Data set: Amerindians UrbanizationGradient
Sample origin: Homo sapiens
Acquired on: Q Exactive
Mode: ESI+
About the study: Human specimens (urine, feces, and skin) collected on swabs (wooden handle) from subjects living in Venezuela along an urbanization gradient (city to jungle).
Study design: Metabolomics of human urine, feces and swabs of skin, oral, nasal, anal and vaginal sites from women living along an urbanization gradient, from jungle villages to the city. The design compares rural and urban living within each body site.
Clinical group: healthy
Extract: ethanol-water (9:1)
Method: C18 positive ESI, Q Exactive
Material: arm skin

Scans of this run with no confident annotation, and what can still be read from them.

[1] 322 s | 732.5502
[73.0651,2],[87.0442,13] C4H7O2+
[89.0598,100] C4H9O2+,[131.0704,3]
[133.0860,56] C6H13O3+,[177.1122,15] C8H17O4+
[184.0734,11] C9H12O4+•,[221.1386,2]
[447.3473,2],[547.3331,2]
Call: Tentatively CCCCCCCCCCCCOCCOCCOCCOCCOCCOCCOCCOCCOCCOCCOCCOCCO or a related isomer (C36H74O13, [M+NH4]+). Class: Organooxygen compounds.
Structure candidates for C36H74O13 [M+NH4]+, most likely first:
CCCCCCCCCCCCOCCOCCOCCOCCOCCOCCOCCOCCOCCOCCOCCOCCO, p=0.59
CCCCCCCCCCCCC(O)COCCOCCOCCOCCOCCOCCOCCOCCOCCOCCOCCO, p=0.03
none of these, p=0.38

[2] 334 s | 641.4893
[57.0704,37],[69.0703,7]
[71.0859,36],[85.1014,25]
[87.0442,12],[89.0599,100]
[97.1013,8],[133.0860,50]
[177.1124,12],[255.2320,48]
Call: By mass alone: 97.1013 C7H13+, 89.0599 C4H9O2+, 87.0442 C4H7O2+, 85.1014 C6H13+, 71.0859 C5H11+, 69.0703 C5H9+, 57.0704 C4H9+. Often a marker: 89.0599 (polyethylene glycol unit); isomers are possible.

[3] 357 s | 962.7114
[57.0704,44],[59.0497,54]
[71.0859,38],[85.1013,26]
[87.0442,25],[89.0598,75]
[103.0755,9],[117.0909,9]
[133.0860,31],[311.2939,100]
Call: By mass alone: 89.0598 C4H9O2+, 87.0442 C4H7O2+, 85.1013 C6H13+, 71.0859 C5H11+, 59.0497 C3H7O+, 57.0704 C4H9+. Often a marker: 89.0598 (polyethylene glycol unit); isomers are possible.

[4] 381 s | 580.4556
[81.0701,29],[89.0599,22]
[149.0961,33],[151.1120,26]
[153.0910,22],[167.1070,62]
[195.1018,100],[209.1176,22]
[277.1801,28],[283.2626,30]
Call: Formula candidates: C34H62NO6+ (score 0.54, explains 100%). Under C34H62NO6+: main product ions: 283.2626 C18H35O2+, 277.1801 C17H25O3+, 209.1176 C12H17O3+, 195.1018 C11H15O3+, 167.1070 C10H15O2+, 153.0910 C9H13O2+, 151.1120 C10H15O+, 149.0961 C10H13O+, 81.0701 C6H9+.

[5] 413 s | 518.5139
[57.0705,3],[87.0443,4] C4H7O2+
[89.0599,68],[107.0706,6] C4H11O3+
[133.0861,11],[151.0967,100] C6H15O4+
[152.1004,2],[307.1088,2]
[363.1730,4],[447.3452,4]
Call: Likely formula C31H64O4 ([M+NH4]+, ion C31H68NO4+).
Structure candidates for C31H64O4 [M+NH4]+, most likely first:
2-[2-(2-pentacosoxyethoxy)ethoxy]ethanol, CCCCCCCCCCCCCCCCCCCCCCCCCOCCOCCOCCO, p=0.39
1-[2-[2-(2-dodecoxyethoxy)ethoxy]ethoxy]tridecane, CCCCCCCCCCCCCOCCOCCOCCOCCCCCCCCCCCC, p=0.19
none of these, p=0.42

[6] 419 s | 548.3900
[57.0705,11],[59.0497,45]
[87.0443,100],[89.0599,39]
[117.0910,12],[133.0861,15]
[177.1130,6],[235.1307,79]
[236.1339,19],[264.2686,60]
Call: Formula candidates: C27H54N3O8+ (score 0.14, explains 94%). By mass alone: 89.0599 C4H9O2+, 87.0443 C4H7O2+, 59.0497 C3H7O+, 57.0705 C4H9+. Often a marker: 89.0599 (polyethylene glycol unit); isomers are possible.

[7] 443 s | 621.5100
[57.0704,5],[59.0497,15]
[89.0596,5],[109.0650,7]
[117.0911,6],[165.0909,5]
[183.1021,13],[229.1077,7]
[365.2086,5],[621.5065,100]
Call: By mass alone: 109.0650 C7H9O+, 89.0596 C4H9O2+, 59.0497 C3H7O+, 57.0704 C4H9+. Often a marker: 89.0596 (polyethylene glycol unit); isomers are possible.

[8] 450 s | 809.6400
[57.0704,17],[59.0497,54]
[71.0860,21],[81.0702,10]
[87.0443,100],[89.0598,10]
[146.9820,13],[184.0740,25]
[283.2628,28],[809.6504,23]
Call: By mass alone: 89.0598 C4H9O2+, 87.0443 C4H7O2+, 81.0702 C6H9+, 71.0860 C5H11+, 59.0497 C3H7O+, 57.0704 C4H9+.

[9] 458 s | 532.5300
[73.0288,13] C3H5O2+,[89.0599,75]
[90.9769,1],[107.0706,5] C4H11O3+
[133.0864,12],[151.0967,100] C6H15O4+
[254.9386,1],[350.1273,1]
[399.4233,1],[447.3488,2]
Call: Tentatively 2-[2-(2-hexacosoxyethoxy)ethoxy]ethanol, CCCCCCCCCCCCCCCCCCCCCCCCCCOCCOCCOCCO or a related isomer (C32H66O4, [M+NH4]+).
Structure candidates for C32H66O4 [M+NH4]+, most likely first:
2-[2-(2-hexacosoxyethoxy)ethoxy]ethanol, CCCCCCCCCCCCCCCCCCCCCCCCCCOCCOCCOCCO, p=0.50
1-[2-[2-(2-tridecoxyethoxy)ethoxy]ethoxy]tridecane, CCCCCCCCCCCCCOCCOCCOCCOCCCCCCCCCCCCC, p=0.06
none of these, p=0.44

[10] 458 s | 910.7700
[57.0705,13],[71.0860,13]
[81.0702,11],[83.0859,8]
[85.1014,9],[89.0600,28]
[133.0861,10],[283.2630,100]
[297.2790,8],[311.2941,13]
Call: By mass alone: 89.0600 C4H9O2+, 85.1014 C6H13+, 83.0859 C6H11+, 81.0702 C6H9+, 71.0860 C5H11+, 57.0705 C4H9+. Often a marker: 89.0600 (polyethylene glycol unit); isomers are possible.

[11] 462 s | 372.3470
[57.0704,3],[71.0859,2]
[88.0759,2],[90.9768,22]
[95.0858,2],[158.9646,3]
[236.9073,3],[283.2631,100] C18H35O2+ (loss of C4H11NO)
[284.2665,9],[372.3477,28] C22H46NO3+ precursor
Call: [M]+ of C22H46NO3; probably 2-hexadecanoyloxyethyl-(2-hydroxyethyl)-dimethylazanium, CCCCCCCCCCCCCCCC(=O)OCC[N+](C)(C)CCO or a near isomer.
Structure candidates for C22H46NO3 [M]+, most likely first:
2-hexadecanoyloxyethyl-(2-hydroxyethyl)-dimethylazanium, CCCCCCCCCCCCCCCC(=O)OCC[N+](C)(C)CCO, p=0.78
none of these, p=0.22

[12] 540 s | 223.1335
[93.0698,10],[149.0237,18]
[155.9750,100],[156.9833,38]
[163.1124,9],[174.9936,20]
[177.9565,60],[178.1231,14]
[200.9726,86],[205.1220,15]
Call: Ion formula C13H19O3+; adduct and structure open. This scan alone may not settle the call. Much of the strong signal is not assigned to this ion.
